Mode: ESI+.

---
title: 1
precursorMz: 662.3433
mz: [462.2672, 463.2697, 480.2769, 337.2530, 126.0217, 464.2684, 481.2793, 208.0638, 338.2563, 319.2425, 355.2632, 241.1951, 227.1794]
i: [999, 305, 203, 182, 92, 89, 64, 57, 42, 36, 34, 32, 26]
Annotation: Tentative formulas, best first: C37H48N3O8+, score 0.13. Elutes at 4.7 min.

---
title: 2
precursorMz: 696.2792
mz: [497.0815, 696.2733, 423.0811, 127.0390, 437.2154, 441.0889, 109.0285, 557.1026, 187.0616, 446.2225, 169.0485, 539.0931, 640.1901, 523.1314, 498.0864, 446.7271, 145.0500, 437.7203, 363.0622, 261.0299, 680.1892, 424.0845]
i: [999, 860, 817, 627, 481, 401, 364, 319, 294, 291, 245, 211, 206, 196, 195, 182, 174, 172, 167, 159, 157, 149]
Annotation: Small ions: 145.0500 C6H9O4+, 127.0390 C6H7O3+, 109.0285 C6H5O2+. Elutes at 4.4 min.

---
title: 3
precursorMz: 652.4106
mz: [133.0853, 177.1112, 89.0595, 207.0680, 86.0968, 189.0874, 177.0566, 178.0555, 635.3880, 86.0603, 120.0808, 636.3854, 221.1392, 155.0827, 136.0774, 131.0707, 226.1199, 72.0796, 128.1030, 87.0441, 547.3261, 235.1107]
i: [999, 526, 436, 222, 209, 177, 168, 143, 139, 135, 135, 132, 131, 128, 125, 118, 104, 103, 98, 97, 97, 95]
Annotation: Best ion formula, uncertain: C28H62NO15+. Class: Organooxygen compounds. Estimated probability 0.80. Elutes at 3.6 min.
Peak formulas, by exact mass: 87.0441: C4H7O2+; 89.0595: C4H9O2+; 131.0707: C6H11O3+; 133.0853: C6H13O3+; 177.0566: C13H7N+•; 207.0680: C14H9NO+•; 221.1392: C10H21O5+; 226.1199: C12H18O4+•

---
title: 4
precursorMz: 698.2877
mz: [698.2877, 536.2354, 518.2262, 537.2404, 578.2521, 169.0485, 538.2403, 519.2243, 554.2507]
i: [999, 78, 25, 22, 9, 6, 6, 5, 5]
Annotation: Neutral losses: C6H10O5 to 536.2354, C6H12O6 to 518.2262. Elutes at 4.7 min.

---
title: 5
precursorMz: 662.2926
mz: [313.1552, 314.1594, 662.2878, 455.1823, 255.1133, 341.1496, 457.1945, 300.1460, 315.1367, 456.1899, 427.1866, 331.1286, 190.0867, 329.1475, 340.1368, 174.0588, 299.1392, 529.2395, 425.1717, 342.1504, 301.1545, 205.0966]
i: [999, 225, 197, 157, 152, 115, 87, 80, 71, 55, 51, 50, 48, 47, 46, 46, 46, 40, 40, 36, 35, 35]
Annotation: No annotation. Elutes at 6.4 min.

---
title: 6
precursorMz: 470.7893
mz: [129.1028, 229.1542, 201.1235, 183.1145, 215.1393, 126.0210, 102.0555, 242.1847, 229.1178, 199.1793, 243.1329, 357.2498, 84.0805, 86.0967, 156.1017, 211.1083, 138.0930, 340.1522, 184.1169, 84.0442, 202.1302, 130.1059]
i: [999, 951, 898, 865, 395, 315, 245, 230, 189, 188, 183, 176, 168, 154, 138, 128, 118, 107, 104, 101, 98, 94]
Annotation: Small ions: 156.1017 C8H14NO2+, 129.1028 C6H13N2O+, 102.0555 C4H8NO2+, 86.0967 C5H12N+, 84.0805 C5H10N+, 84.0442 C4H6NO+. Elutes at 3.7 min.

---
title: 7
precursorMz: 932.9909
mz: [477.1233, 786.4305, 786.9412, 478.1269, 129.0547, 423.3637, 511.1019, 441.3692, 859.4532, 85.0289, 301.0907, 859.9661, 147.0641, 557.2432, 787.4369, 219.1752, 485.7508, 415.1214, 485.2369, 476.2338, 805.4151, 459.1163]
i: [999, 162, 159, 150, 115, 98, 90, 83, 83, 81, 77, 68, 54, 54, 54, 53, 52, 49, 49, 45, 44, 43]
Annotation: Small ions: 129.0547 C6H9O3+, 85.0289 C4H5O2+. Elutes at 5.5 min.

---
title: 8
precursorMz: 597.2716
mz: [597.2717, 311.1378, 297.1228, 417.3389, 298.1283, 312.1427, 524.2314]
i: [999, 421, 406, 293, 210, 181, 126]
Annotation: Ion C34H37N4O6+, likely [M+H]+ of C34H36N4O6; structure open. Class: Tetrapyrroles and derivatives. A better scan would help confirm this. Estimated probability 0.82. Elutes at 6.0 min.
Peak formulas, by exact mass: 297.1228: C17H17N2O3+; 298.1283: C14H20NO6+; 524.2314: C32H32N2O5+•; 597.2717: precursor

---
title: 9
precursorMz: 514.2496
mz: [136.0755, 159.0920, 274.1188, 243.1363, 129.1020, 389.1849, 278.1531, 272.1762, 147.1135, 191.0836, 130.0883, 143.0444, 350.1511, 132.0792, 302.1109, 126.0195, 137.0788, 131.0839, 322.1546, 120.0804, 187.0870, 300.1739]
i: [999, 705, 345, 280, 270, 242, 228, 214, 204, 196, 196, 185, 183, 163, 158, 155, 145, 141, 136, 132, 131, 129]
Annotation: Small ions: 159.0920 C10H11N2+, 147.1135 C6H15N2O2+, 136.0755 C8H10NO+, 129.1020 C6H13N2O+, 120.0804 C8H10N+. Elutes at 3.7 min.

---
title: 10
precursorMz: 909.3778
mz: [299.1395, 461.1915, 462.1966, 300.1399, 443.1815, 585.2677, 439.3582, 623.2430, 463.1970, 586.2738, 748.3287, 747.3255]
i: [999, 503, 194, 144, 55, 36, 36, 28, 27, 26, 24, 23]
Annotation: [M+H]+ of C45H56N4O16; a weak lead is C=CC1=C(C)C(=Cc2[nH]c(Cc3[nH]c(C=C4NC(=O)C(C)=C4C=C)c(C)c3CCC(=O)OC3OC(CO)C(O)C(O)C3O)c(CCC(=O)OC3OC(CO)C(O)C(O)C3O)c2C)NC1=O or something close to it. Class: Tetrapyrroles and derivatives. Estimated probability 0.56. Elutes at 4.9 min.
Peak formulas, by exact mass: 299.1395: C17H19N2O3+; 443.1815: C23H27N2O7+
Ranked candidates for C45H56N4O16 [M+H]+: C=CC1=C(C)C(=Cc2[nH]c(Cc3[nH]c(C=C4NC(=O)C(C)=C4C=C)c(C)c3CCC(=O)OC3OC(CO)C(O)C(O)C3O)c(CCC(=O)OC3OC(CO)C(O)C(O)C3O)c2C)NC1=O (56%); C=CC1=C(C)C(=Cc2[nH]c(Cc3c(CCC(=O)OC4OC(CO)C(O)C(O)C4O)c(C)c(C=C4NC(=O)C(C)=C4C=C)n3C3OC(CO)C(O)C(O)C3O)c(CCC(=O)O)c2C)NC1=O (in silico) (3%); something else (41%)

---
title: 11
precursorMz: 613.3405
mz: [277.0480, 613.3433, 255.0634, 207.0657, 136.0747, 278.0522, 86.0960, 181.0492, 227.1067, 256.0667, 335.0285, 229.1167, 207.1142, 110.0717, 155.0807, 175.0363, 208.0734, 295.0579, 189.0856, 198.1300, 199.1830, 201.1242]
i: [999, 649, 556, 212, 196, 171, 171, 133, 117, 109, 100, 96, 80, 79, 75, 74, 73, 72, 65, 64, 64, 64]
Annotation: Small ions: 110.0717 C5H8N3+, 86.0960 C5H12N+. Elutes at 3.6 min.

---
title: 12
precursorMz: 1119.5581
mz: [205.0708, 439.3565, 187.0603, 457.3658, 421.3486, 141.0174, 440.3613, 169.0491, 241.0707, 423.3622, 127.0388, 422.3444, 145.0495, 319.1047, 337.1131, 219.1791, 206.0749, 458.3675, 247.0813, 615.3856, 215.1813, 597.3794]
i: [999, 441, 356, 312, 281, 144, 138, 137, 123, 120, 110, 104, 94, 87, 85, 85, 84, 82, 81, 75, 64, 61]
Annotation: Ion C54H87O24+, likely [M+H]+ of C54H86O24; structure open. Estimated probability 0.90. Elutes at 4.4 min.
Peak formulas, by exact mass: 127.0388: C6H7O3+; 141.0174: C6H5O4+; 145.0495: C6H9O4+; 169.0491: C8H9O4+; 187.0603: C8H11O5+; 205.0708: C8H13O6+; 241.0707: C11H13O6+; 247.0813: C10H15O7+; 337.1131: C13H21O10+; 423.3622: C30H47O+; 439.3565: C30H47O2+

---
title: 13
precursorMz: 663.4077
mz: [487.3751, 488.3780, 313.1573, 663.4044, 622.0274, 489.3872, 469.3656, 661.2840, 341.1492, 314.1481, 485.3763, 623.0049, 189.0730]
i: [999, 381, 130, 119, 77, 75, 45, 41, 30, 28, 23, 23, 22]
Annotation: Ion C35H60NaO10+, likely [M+Na]+ of C35H60O10; structure open. Class: Steroids and steroid derivatives. Estimated probability 0.83. Elutes at 6.2 min.
Peak formulas, by exact mass: 469.3656: C29H50NaO3+ loss of C6H10O7; 487.3751: C29H52NaO4+ loss of C6H8O6; 663.4044: precursor

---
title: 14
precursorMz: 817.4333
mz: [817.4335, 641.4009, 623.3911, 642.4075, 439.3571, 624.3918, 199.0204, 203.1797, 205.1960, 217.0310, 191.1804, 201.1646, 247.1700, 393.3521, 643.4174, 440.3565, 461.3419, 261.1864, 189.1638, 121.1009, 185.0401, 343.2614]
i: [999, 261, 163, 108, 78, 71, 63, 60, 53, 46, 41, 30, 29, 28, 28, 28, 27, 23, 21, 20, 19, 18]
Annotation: [M+Na]+ of C42H66O14; probably Wedelin, CC1(C)CCC2(C(=O)OC3OC(CO)C(O)C(O)C3O)CCC3(C)C(=CCC4C5(C)CCC(OC6OC(C(=O)O)C(O)C(O)C6O)C(C)(C)C5CCC43C)C2C1 or a near isomer. Class: Prenol lipids. Estimated probability 0.85. Elutes at 5.1 min.
Peak formulas, by exact mass: 121.1009: C9H13+; 189.1638: C14H21+; 191.1804: C14H23+; 201.1646: C15H21+; 203.1797: C15H23+; 205.1960: C15H25+; 247.1700: C16H23O2+; 343.2614: C21H36NaO2+; 393.3521: C29H45+; 439.3571: C30H47O2+; 461.3419: C32H45O2+; 623.3911: C36H56NaO7+ loss of C6H10O7; 641.4009: C36H58NaO8+ loss of C6H8O6; 643.4174: C36H60NaO8+ loss of C6H6O6; 817.4335: precursor
Ranked candidates for C42H66O14 [M+Na]+: Wedelin, CC1(C)CCC2(C(=O)OC3OC(CO)C(O)C(O)C3O)CCC3(C)C(=CCC4C5(C)CCC(OC6OC(C(=O)O)C(O)C(O)C6O)C(C)(C)C5CCC43C)C2C1 (20%); CC1CCC2(C(=O)OC3OC(CO)C(O)C(O)C3O)CCC3(C)C(=CCC4C5(C)CCC(OC6OC(C(=O)O)C(O)C(O)C6O)C(C)(C)C5CCC43C)C2C1C (7%); CC1(C(=O)OC2OC(CO)C(O)C(O)C2O)CCC2(C)CCC3(C)C(=CCC4C5(C)CCC(OC6OC(C(=O)O)C(O)C(O)C6O)C(C)(C)C5CCC43C)C2C1 (3%); something else (70%)

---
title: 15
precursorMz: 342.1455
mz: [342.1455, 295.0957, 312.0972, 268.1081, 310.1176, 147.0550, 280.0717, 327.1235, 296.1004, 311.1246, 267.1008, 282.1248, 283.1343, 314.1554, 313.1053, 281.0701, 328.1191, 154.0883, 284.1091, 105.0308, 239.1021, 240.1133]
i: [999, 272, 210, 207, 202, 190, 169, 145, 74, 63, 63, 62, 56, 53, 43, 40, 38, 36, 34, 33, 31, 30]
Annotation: Best ion formula, uncertain: C18H20N3O4+. Estimated probability 0.65. Elutes at 3.7 min.
Peak formulas, by exact mass: 147.0550: C8H7N2O+ loss of C10H13NO3; 239.1021: C11H15N2O4+ loss of C7H5N; 240.1133: C14H14N3O+ loss of C4H6O3; 267.1008: C15H13N3O2+•; 268.1081: C15H14N3O2+ loss of C3H6O2; 280.0717: C15H10N3O3+ loss of C3H10O; 282.1248: C16H16N3O2+ loss of C2H4O2; 312.0972: C16H14N3O4+ loss of C2H6; 313.1053: C16H15N3O4+•; 342.1455: precursor

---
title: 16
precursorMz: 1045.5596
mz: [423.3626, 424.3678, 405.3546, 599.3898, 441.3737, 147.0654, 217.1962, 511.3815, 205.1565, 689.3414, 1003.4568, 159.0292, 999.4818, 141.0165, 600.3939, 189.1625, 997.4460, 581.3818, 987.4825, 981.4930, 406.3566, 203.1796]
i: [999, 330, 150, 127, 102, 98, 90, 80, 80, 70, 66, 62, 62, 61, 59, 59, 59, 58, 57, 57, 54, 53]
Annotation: Small ions: 159.0292 C6H7O5+, 147.0654 C6H11O4+. Elutes at 5.4 min.

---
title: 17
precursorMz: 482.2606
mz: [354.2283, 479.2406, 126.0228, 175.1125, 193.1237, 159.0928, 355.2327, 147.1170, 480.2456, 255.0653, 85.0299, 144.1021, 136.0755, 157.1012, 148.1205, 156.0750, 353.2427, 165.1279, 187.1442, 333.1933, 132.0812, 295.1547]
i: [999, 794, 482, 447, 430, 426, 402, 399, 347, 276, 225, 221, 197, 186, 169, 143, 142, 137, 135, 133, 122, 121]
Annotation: Best ion formula, uncertain: C21H41N2O8S+. What was isolated is the M+1 isotope of that ion. Estimated probability 0.64. Elutes at 3.6 min.

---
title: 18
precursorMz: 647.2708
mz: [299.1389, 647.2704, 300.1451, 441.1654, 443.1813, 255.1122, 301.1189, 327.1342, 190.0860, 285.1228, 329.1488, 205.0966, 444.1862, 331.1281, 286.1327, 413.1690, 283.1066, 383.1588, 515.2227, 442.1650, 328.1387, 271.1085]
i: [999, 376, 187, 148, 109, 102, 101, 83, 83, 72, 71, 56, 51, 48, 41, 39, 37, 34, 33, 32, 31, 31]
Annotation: No annotation. Elutes at 5.7 min.

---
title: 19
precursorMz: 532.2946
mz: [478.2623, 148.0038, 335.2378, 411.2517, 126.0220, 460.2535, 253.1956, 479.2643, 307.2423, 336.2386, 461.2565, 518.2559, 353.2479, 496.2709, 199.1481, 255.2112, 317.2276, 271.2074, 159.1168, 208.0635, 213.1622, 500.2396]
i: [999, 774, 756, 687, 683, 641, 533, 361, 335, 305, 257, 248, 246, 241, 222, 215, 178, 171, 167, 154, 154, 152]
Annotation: Best ion formula, uncertain: C26H46NO8S+. Estimated probability 0.57. Elutes at 4.3 min.
Peak formulas, by exact mass: 126.0220: C2H8NO3S+; 159.1168: C12H15+; 199.1481: C15H19+; 208.0635: C7H14NO4S+; 253.1956: C19H25+; 255.2112: C19H27+; 307.2423: C23H31+; 317.2276: C24H29+; 335.2378: C24H31O+ loss of C2H15NO7S; 353.2479: C24H33O2+ loss of C2H13NO6S; 460.2535: C26H38NO4S+ loss of H8O4; 478.2623: C26H40NO5S+ loss of 3 H2O

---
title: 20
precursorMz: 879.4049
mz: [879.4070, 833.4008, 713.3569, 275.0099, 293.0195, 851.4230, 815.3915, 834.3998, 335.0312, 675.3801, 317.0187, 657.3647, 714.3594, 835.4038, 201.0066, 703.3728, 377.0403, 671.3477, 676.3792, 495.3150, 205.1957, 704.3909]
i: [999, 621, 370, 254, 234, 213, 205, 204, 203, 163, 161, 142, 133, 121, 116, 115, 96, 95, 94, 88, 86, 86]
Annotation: Neutral losses: CH2O2 to 833.4008, CH2O2 + H2O to 815.3915, C6H8O6 to 703.3728. Elutes at 5.1 min.

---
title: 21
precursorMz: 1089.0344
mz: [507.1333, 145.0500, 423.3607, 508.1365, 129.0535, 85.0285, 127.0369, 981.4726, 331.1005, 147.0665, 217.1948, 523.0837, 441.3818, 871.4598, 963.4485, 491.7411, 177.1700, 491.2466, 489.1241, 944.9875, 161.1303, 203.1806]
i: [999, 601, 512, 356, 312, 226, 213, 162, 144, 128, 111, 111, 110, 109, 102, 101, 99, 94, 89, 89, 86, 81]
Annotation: Small ions: 147.0665 C7H7N4+, 145.0500 C6H9O4+, 85.0285 C4H5O2+. Elutes at 5.7 min.

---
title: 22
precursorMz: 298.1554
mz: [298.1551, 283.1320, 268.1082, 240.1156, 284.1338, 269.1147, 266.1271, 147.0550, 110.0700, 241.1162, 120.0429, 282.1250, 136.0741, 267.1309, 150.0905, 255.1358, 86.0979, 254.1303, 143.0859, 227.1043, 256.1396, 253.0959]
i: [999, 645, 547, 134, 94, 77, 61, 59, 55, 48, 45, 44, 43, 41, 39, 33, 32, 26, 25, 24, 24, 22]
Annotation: Tentatively COc1ccc2nc(Cc3ncc(C)c(OC)c3C)[nH]c2c1 (C17H19N3O2, [M+H]+). Estimated probability 0.51. Elutes at 3.5 min.
Peak formulas, by exact mass: 147.0550: C8H7N2O+ loss of C9H13NO; 150.0905: C9H12NO+ loss of C8H8N2O; 240.1156: C16H16O2+•; 268.1082: C15H14N3O2+ loss of C2H6; 282.1250: C16H16N3O2+ loss of CH4; 283.1320: C16H17N3O2+•; 298.1551: precursor
Ranked candidates for C17H19N3O2 [M+H]+: COc1ccc2nc(Cc3ncc(C)c(OC)c3C)[nH]c2c1 (51%); C=C1C(C)=C(OC)C(C)=CN1c1nc2ccc(OC)cc2[nH]1 (16%); COc1ccc2c(c1)=NC(C)(c1ncc(C)c(OC)c1C)N=2 (4%); something else (29%)

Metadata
Source: Acinonyx jubatus
MS platform: maXis
Preparation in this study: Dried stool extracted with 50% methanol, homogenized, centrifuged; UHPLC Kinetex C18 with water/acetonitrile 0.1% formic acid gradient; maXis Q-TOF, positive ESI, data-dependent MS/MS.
Material: feces
Health: healthy
Treatment: Special Beef diet
Project: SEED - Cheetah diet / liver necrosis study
